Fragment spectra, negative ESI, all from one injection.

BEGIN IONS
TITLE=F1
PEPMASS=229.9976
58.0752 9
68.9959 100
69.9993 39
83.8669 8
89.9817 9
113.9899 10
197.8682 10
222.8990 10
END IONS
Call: Ion formula probably C4H3F6O4-. The selected precursor is its M+1 isotope peak. Confidence 0.85. tR 15.2 min. Energy setting: 53.

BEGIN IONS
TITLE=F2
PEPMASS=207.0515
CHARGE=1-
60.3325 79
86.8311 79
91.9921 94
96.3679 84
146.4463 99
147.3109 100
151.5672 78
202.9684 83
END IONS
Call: The ion is C7H11O7-. A better scan would help confirm this. Some main peaks are unassigned, so the spectrum may be mixed. tR 15.2 min. Energy setting: 53.

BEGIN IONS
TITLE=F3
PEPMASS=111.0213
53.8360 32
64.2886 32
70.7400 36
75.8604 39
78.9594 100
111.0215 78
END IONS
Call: Likely inorganic or metal-containing ion. A better scan would help confirm this. Confidence 0.78. tR 15.1 min. Energy setting: 53.

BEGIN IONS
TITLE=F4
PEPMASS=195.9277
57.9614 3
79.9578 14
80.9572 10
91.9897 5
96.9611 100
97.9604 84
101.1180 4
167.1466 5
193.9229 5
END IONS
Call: Likely inorganic or metal-containing ion. Confidence 0.80. tR 15.1 min. Energy setting: 53.

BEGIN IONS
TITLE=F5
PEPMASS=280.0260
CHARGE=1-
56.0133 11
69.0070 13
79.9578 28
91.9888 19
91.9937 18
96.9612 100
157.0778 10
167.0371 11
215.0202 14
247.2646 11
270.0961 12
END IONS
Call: Likely inorganic or metal-containing ion. Confidence 0.80. tR 15.0 min. Energy setting: 53.

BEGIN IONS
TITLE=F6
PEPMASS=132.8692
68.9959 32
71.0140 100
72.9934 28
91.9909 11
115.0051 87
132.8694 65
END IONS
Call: Formula: undetermined. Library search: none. The spectrum may be mixed. tR 15.1 min. Energy setting: 53.

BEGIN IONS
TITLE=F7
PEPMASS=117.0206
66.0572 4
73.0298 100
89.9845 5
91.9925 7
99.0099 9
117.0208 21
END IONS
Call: Ion formula probably C5HN4-. Another ion of the same compound would help confirm this. tR 15.1 min. Energy setting: 53.

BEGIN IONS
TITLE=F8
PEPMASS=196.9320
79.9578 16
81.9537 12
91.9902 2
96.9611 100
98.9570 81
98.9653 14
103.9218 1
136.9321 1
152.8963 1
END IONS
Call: Likely inorganic or metal-containing ion. Confidence 0.80. The spectrum may be mixed. tR 15.1 min. Energy setting: 53.

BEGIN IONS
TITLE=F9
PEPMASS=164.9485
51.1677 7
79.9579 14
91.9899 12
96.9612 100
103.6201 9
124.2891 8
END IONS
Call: Likely inorganic or metal-containing ion. Confidence 0.80. tR 15.0 min. Energy setting: 53.

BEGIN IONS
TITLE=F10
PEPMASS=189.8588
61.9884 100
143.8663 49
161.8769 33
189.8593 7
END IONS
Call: Likely inorganic or metal-containing ion. A better scan would help confirm this. Confidence 0.78. tR 15.3 min. Energy setting: 53.

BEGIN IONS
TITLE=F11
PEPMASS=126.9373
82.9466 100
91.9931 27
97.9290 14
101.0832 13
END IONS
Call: Likely inorganic or metal-containing ion. Confidence 0.65. tR 15.3 min. Energy setting: 53.

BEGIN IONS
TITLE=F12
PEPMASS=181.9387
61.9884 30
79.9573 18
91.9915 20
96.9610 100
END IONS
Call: Likely inorganic or metal-containing ion. Confidence 0.80. tR 15.2 min. Energy setting: 53.

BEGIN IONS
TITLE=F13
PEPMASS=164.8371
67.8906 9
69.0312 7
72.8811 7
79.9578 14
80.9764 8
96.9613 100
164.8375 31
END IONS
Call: Likely inorganic or metal-containing ion. Confidence 0.65. The spectrum may be mixed. tR 15.3 min. Energy setting: 53.

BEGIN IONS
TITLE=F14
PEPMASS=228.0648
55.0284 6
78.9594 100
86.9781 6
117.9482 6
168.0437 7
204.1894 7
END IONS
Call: Ranked ion formulas (unconfirmed): C6H15NO6P- (56% of fragment height). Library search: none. tR 15.3 min. Energy setting: 53.

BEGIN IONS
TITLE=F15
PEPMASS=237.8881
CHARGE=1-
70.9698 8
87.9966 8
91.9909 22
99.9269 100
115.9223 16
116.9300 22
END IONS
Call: Likely inorganic or metal-containing ion. Confidence 0.80. tR 15.2 min. Energy setting: 53.

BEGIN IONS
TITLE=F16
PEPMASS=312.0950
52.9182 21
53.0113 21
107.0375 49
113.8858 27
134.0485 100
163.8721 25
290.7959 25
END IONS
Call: Ion formula probably C11H14N5O6-. Confidence 0.66. tR 15.3 min. Energy setting: 53.
Peak assignments: 107.0375 C6H5NO-•; 134.0485 C7H6N2O-•
Candidates for C10H13N5O4 [M+HCOO]-, with the chance of each: Adenosine, Nc1ncnc2c1ncn2C1OC(CO)C(O)C1O, p=30%; none of these, p=70%

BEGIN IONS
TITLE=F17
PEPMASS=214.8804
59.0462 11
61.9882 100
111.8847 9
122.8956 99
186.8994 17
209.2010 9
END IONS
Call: Likely inorganic or metal-containing ion. Confidence 0.80. tR 15.3 min. Energy setting: 53.

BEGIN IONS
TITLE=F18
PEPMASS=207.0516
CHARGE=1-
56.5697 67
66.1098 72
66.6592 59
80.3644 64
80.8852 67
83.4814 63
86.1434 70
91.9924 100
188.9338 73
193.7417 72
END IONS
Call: The ion is C7H11O7-. A better scan would help confirm this. Some main peaks are unassigned, so the spectrum may be mixed. tR 15.2 min. Energy setting: 53.

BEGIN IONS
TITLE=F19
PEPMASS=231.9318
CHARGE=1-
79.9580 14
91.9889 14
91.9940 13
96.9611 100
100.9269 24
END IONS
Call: Likely inorganic or metal-containing ion. Confidence 0.80. tR 15.2 min. Energy setting: 53.

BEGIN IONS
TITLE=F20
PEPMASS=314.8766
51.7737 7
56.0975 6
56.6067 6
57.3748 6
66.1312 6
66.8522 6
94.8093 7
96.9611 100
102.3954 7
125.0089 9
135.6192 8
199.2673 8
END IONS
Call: Likely inorganic or metal-containing ion. A better scan would help confirm this. Confidence 0.78. tR 15.1 min. Energy setting: 53.

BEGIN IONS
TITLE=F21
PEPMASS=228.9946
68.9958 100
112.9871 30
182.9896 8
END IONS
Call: Ion formula probably C4H3F6O4-. Confidence 0.84. tR 15.4 min. Energy setting: 53.
Peak assignments: 68.9958 CF3-; 182.9896 C3HF6O2-

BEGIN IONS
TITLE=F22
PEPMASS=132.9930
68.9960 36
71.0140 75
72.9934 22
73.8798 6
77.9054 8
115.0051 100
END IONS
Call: By mass alone: 71.0140 C3H3O2-. Formula: undetermined. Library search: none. The spectrum may be mixed. tR 15.1 min. Energy setting: 53.

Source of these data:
Mass spectrometer: Thermo Q Exactive Orbitrap
Run details: run type: pooled QC; treatment group: Quality Control; chromatography: HILIC; Merck SeQuant ZIC-HILIC (150 x 2.1 mm, 5 µm); sample source: Quality Control; material: Duodenum
Study: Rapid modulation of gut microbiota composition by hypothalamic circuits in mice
